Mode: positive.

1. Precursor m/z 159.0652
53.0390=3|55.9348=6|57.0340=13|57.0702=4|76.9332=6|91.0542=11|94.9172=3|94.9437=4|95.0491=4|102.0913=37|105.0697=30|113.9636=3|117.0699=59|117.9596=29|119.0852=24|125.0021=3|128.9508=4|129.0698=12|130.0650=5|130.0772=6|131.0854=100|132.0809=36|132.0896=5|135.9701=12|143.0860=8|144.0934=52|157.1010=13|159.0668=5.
Reads as inorganic or metal-containing ion. A better scan would help confirm this. Estimated probability 0.78. tR 4.8 min.

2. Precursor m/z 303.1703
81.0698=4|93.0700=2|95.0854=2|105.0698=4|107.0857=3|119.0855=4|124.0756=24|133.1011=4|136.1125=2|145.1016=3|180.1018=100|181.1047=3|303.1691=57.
Ion formula probably C17H23N2O3+. Estimated probability 0.53. tR 4.8 min.
Annotated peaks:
m/z 303.1691 C17H23N2O3+ precursor
m/z 180.1018 C10H14NO2+
m/z 124.0756 C7H10NO+
m/z 105.0698 C8H9+
m/z 81.0698 C6H9+

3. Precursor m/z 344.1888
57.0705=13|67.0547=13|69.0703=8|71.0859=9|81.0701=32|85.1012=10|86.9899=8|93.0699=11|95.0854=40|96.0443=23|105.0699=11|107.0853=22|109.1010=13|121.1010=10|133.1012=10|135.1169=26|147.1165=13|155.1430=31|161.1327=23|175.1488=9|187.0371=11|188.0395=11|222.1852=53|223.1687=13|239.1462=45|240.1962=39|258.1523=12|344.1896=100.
C17H30NO4S+; most likely C17H29NO4S as [M+H]+. No structure assigned. Estimated probability 0.73. tR 4.8 min.
Annotated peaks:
m/z 344.1896 C17H30NO4S+ precursor
m/z 258.1523 C13H24NO2S+ (C4H6O2 lost)
m/z 240.1962 C14H26NO2+
m/z 239.1462 C14H23OS+
m/z 223.1687 C14H23O2+
m/z 222.1852 C14H24NO+
m/z 175.1488 C13H19+
m/z 161.1327 C12H17+
m/z 155.1430 C10H19O+
m/z 147.1165 C11H15+
m/z 135.1169 C10H15+
m/z 133.1012 C10H13+
m/z 121.1010 C9H13+
m/z 109.1010 C8H13+
m/z 107.0853 C8H11+
m/z 105.0699 C8H9+
m/z 96.0443 C5H6NO+
m/z 95.0854 C7H11+
m/z 93.0699 C7H9+
m/z 86.9899 C3H3OS+
m/z 85.1012 C6H13+
m/z 81.0701 C6H9+
m/z 71.0859 C5H11+
m/z 69.0703 C5H9+
m/z 67.0547 C5H7+
m/z 57.0705 C4H9+

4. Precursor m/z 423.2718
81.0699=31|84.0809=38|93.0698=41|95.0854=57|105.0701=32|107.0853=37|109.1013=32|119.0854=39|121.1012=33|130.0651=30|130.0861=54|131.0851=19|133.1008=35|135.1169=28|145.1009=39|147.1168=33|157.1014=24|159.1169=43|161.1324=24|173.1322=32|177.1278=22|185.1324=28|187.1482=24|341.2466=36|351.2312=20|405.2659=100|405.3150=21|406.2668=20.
Fragments with one fitting formula: 173.1322 C13H17+, 161.1324 C12H17+, 159.1169 C12H15+, 157.1014 C12H13+, 147.1168 C11H15+, 145.1009 C11H13+, 135.1169 C10H15+, 133.1008 C10H13+, 131.0851 C10H11+, 130.0861 C6H12NO2+, 130.0651 C9H8N+, 121.1012 C9H13+, 119.0854 C9H11+, 109.1013 C8H13+, 107.0853 C8H11+, 105.0701 C8H9+, 95.0854 C7H11+, 93.0698 C7H9+, 84.0809 C5H10N+, 81.0699 C6H9+. Often a marker: 130.0651 (indole methylene), 84.0809 (lysine or pipecolate immonium); isomers are possible. tR 4.9 min.

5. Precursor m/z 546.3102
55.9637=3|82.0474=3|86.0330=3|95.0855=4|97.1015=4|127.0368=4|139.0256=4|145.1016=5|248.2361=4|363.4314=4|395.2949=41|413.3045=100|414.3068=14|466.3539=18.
The ion is C27H48NO8S+. A better scan would help confirm this. tR 4.9 min.

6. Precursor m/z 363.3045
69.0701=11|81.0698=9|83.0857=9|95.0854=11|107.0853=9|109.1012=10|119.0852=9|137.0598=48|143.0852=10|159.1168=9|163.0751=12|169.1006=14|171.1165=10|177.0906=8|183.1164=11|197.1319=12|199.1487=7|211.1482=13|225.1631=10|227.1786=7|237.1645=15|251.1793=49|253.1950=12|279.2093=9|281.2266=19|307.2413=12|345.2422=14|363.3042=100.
Mass differences fit C4H8 to 307.2413. Fragments with one fitting formula: 171.1165 C13H15+, 169.1006 C13H13+, 159.1168 C12H15+, 143.0852 C11H11+, 119.0852 C9H11+, 109.1012 C8H13+, 107.0853 C8H11+, 95.0854 C7H11+, 83.0857 C6H11+, 81.0698 C6H9+, 69.0701 C5H9+. tR 4.9 min.

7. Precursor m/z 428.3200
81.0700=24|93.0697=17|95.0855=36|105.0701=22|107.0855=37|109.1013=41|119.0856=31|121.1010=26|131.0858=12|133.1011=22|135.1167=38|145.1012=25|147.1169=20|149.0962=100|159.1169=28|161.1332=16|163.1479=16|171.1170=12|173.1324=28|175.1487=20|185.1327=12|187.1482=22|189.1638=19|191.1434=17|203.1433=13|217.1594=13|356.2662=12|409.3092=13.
Candidate ion formulas, none certain: C24H46NO3S+, score 0.18. Fragments with one fitting formula: 173.1324 C13H17+, 171.1170 C13H15+, 163.1479 C12H19+, 159.1169 C12H15+, 149.0962 C10H13O+, 147.1169 C11H15+, 145.1012 C11H13+, 135.1167 C10H15+, 133.1011 C10H13+, 131.0858 C10H11+, 121.1010 C9H13+, 119.0856 C9H11+, 109.1013 C8H13+, 107.0855 C8H11+, 105.0701 C8H9+, 95.0855 C7H11+, 93.0697 C7H9+, 81.0700 C6H9+. tR 5.0 min.

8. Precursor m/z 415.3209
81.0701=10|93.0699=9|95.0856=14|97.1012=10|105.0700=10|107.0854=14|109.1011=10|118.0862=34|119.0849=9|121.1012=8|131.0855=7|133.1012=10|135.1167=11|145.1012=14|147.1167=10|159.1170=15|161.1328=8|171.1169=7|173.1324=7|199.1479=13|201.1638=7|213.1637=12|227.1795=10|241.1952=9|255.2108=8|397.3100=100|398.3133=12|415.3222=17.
Likely trihydroxycholestanoic acid, CC(CCCC(C)C1CCC2C3C(O)CC4CC(O)CCC4(C)C3CC(O)C12C)C(=O)O or a close isomer (C27H46O5, [M+H-2H2O]+). Class: Steroids and steroid derivatives. Estimated probability 0.83. tR 5.0 min.
Annotated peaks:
m/z 415.3222 C27H43O3+ precursor
m/z 397.3100 C27H41O2+ (H2O lost)
m/z 255.2108 C19H27+
m/z 241.1952 C18H25+
m/z 227.1795 C17H23+
m/z 213.1637 C16H21+
m/z 201.1638 C15H21+
m/z 199.1479 C15H19+
m/z 173.1324 C13H17+
m/z 171.1169 C13H15+
m/z 161.1328 C12H17+
m/z 159.1170 C12H15+
m/z 147.1167 C11H15+
m/z 145.1012 C11H13+
m/z 135.1167 C10H15+
m/z 133.1012 C10H13+
m/z 131.0855 C10H11+
m/z 121.1012 C9H13+
m/z 119.0849 C9H11+
m/z 109.1011 C8H13+
m/z 107.0854 C8H11+
m/z 105.0700 C8H9+
m/z 97.1012 C7H13+
m/z 95.0856 C7H11+
m/z 93.0699 C7H9+
m/z 81.0701 C6H9+
Ranked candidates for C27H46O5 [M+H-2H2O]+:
trihydroxycholestanoic acid, CC(CCCC(C)C1CCC2C3C(O)CC4CC(O)CCC4(C)C3CC(O)C12C)C(=O)O (21%)
CC(CCCC(C)C1CC(O)C2C3C(O)CC4CC(O)CCC4(C)C3CCC12C)C(=O)O (6%)
CCC1C(O)C2C(CC(O)C3(C)C(C(C)CC(C)C(=O)O)CCC23)C2(C)CCC(O)CC12 (4%)
not listed (69%)

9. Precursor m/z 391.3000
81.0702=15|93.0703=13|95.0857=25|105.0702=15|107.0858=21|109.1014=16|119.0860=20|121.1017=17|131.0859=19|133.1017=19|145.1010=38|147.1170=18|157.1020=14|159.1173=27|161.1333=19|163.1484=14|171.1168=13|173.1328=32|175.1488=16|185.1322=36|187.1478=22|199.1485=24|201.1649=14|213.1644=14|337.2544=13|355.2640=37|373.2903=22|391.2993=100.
Ion formula probably C28H39O+. Estimated probability 0.75. tR 5.0 min.
Annotated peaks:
m/z 391.2993 C28H39O+ precursor
m/z 373.2903 C28H37+ (H2O lost)
m/z 213.1644 C16H21+
m/z 199.1485 C15H19+
m/z 187.1478 C14H19+
m/z 185.1322 C14H17+
m/z 175.1488 C13H19+
m/z 173.1328 C13H17+
m/z 171.1168 C13H15+
m/z 163.1484 C12H19+
m/z 161.1333 C12H17+
m/z 159.1173 C12H15+
m/z 157.1020 C12H13+
m/z 147.1170 C11H15+
m/z 145.1010 C11H13+
m/z 133.1017 C10H13+
m/z 131.0859 C10H11+
m/z 121.1017 C9H13+
m/z 119.0860 C9H11+
m/z 109.1014 C8H13+
m/z 107.0858 C8H11+
m/z 105.0702 C8H9+
m/z 95.0857 C7H11+
m/z 93.0703 C7H9+
m/z 81.0702 C6H9+

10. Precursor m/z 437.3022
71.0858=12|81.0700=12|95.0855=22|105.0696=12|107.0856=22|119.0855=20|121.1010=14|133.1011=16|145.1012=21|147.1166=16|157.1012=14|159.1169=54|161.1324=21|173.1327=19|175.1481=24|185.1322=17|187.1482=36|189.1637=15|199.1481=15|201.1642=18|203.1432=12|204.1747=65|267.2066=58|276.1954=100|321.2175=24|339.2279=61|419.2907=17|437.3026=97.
Candidate ion formulas, none certain: C24H41N2O5+, score 0.78. The first would be C24H40N2O5 as [M+H]+. Under C24H41N2O5+: fragments: 419.2907 C24H39N2O4+, 339.2279 C18H31N2O4+, 321.2175 C18H29N2O3+, 276.1954 C17H26NO2+, 267.2066 C15H27N2O2+, 204.1747 C14H22N+, 203.1432 C14H19O+, 201.1642 C15H21+, 199.1481 C15H19+, 189.1637 C14H21+, 187.1482 C14H19+, 185.1322 C14H17+, 175.1481 C13H19+, 173.1327 C13H17+, 161.1324 C12H17+, 159.1169 C12H15+, 157.1012 C12H13+, 147.1166 C11H15+, 145.1012 C11H13+, 133.1011 C10H13+, 121.1010 C9H13+, 119.0855 C9H11+, 107.0856 C8H11+, 105.0696 C8H9+, 95.0855 C7H11+, 81.0700 C6H9+, 71.0858 C5H11+. tR 5.0 min.

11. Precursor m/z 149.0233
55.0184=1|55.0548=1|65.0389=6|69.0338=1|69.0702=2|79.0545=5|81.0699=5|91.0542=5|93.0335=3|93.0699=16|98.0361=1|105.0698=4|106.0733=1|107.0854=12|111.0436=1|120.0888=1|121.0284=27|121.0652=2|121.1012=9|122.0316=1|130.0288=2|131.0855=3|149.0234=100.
The ion is C8H5O3+. tR 5.0 min.

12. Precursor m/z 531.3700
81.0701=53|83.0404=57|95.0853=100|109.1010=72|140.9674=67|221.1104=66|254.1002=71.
Ion formula probably C29H55O6S+. tR 5.0 min.

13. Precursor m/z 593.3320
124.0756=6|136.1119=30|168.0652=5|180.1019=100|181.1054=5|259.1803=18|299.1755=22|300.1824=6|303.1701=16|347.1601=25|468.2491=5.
Tentatively Urobilinogen, CCC1=C(C)C(Cc2[nH]c(Cc3[nH]c(CC4NC(=O)C(C)=C4CC)c(C)c3CCC(=O)O)c(CCC(=O)O)c2C)NC1=O (C33H44N4O6, [M+H]+). Class: Tetrapyrroles and derivatives. Estimated probability 0.61. tR 5.0 min.
Annotated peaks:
m/z 468.2491 C26H34N3O5+
m/z 347.1601 C18H23N2O5+
m/z 303.1701 C17H23N2O3+
m/z 299.1755 C18H23N2O2+
m/z 259.1803 C16H23N2O+
m/z 180.1019 C10H14NO2+
m/z 168.0652 C8H10NO3+
m/z 136.1119 C9H14N+
m/z 124.0756 C7H10NO+
Ranked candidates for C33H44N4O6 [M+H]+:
Urobilinogen, CCC1=C(C)C(Cc2[nH]c(Cc3[nH]c(CC4NC(=O)C(C)=C4CC)c(C)c3CCC(=O)O)c(CCC(=O)O)c2C)NC1=O (61%)
CCC1=C(C)C(Cc2[nH]c(Cc3[nH]c(CC4NC(=O)C(CC)=C4C)c(C)c3CCC(=O)O)c(CCC(=O)O)c2C)NC1=O (8%)
not listed (31%)

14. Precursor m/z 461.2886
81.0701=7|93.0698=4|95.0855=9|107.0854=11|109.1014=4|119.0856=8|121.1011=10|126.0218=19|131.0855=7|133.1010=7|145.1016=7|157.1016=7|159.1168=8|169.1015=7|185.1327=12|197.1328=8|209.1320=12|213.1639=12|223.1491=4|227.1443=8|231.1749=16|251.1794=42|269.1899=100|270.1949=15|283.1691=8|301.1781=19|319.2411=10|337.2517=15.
C27H41O6+; most likely C27H40O6 as [M+H]+. No structure assigned. Class: Steroids and steroid derivatives. Estimated probability 0.83. tR 5.0 min.
Annotated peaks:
m/z 337.2517 C24H33O+
m/z 319.2411 C24H31+
m/z 283.1691 C19H23O2+
m/z 269.1899 C19H25O+
m/z 251.1794 C19H23+
m/z 231.1749 C16H23O+
m/z 213.1639 C16H21+
m/z 209.1320 C16H17+
m/z 197.1328 C15H17+
m/z 185.1327 C14H17+
m/z 169.1015 C13H13+
m/z 159.1168 C12H15+
m/z 157.1016 C12H13+
m/z 145.1016 C11H13+
m/z 133.1010 C10H13+
m/z 131.0855 C10H11+
m/z 121.1011 C9H13+
m/z 119.0856 C9H11+
m/z 109.1014 C8H13+
m/z 107.0854 C8H11+
m/z 95.0855 C7H11+
m/z 93.0698 C7H9+
m/z 81.0701 C6H9+

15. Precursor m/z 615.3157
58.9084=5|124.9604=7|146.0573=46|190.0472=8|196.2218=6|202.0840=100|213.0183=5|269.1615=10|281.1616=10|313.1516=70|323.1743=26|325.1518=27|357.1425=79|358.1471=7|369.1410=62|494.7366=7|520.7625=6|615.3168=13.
C33H44N4NaO6+; most likely C33H44N4O6 as [M+Na]+. No structure assigned. Class: Tetrapyrroles and derivatives. Estimated probability 0.76. tR 5.0 min.
Annotated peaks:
m/z 615.3168 C33H44N4NaO6+ precursor
m/z 369.1410 C18H22N2NaO5+
m/z 357.1425 C17H22N2NaO5+
m/z 323.1743 C20H23N2O2+
m/z 202.0840 C10H13NNaO2+
m/z 190.0472 C8H9NNaO3+
m/z 146.0573 C7H9NNaO+
Ranked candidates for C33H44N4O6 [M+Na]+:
C=CC1=C(C)C(Cc2[nH]c(CC3=C(CCC(=O)O)C(C)C(=CC4NC(=O)C(C)C4CC)N3)c(CCC(=O)O)c2C)NC1=O (23%)
not listed (77%)

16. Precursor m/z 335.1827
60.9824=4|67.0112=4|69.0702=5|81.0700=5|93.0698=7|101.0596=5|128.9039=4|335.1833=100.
C17H28NaO5+; most likely C17H28O5 as [M+Na]+. No structure assigned. A better scan would help confirm this. Estimated probability 0.72. tR 5.0 min.
Annotated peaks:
m/z 335.1833 C17H28NaO5+ precursor
m/z 101.0596 C5H9O2+
m/z 93.0698 C7H9+
m/z 81.0700 C6H9+
m/z 69.0702 C5H9+

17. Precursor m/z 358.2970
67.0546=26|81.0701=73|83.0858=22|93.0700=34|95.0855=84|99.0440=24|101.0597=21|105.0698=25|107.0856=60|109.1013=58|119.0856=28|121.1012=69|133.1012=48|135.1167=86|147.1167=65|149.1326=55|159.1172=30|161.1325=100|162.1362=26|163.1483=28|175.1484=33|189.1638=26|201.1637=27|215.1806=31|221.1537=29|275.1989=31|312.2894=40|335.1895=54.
Fragments with one fitting formula: 149.1326 C11H17+, 147.1167 C11H15+, 135.1167 C10H15+, 133.1012 C10H13+, 121.1012 C9H13+, 119.0856 C9H11+, 109.1013 C8H13+, 107.0856 C8H11+, 105.0698 C8H9+, 101.0597 C5H9O2+, 99.0440 C5H7O2+, 95.0855 C7H11+, 93.0700 C7H9+, 83.0858 C6H11+, 81.0701 C6H9+, 67.0546 C5H7+. tR 5.1 min.

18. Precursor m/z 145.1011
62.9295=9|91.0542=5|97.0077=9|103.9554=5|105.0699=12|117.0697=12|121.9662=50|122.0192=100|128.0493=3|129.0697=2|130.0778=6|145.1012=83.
The ion is C11H13+. A better scan would help confirm this. Much of the strong signal is not assigned to this ion. tR 5.1 min.

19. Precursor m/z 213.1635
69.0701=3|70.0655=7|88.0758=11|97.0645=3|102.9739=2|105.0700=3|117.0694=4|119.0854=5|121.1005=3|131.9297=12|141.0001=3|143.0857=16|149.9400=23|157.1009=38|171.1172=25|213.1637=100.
Mass differences fit C3H6 to 171.1172, C4H8 to 157.1009. Fragments with one fitting formula: 171.1172 C13H15+, 157.1009 C12H13+, 143.0857 C11H11+, 121.1005 C9H13+, 119.0854 C9H11+, 117.0694 C9H9+, 105.0700 C8H9+, 69.0701 C5H9+. tR 5.1 min.

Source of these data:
Organism: Mus musculus
Instrument: Q Exactive
Sample metadata: method: C18 reverse phase, positive mode, Q Exactive; sleep: ad libitum; strain: C57BL/6N; extract: methanol-water (1:1); material: stool; treatment: BBS (control); latitude and longitude as deposited: 42.06 N, 87.67 W; time: pre sleep deprivation
Title: ONR Primary - Stool
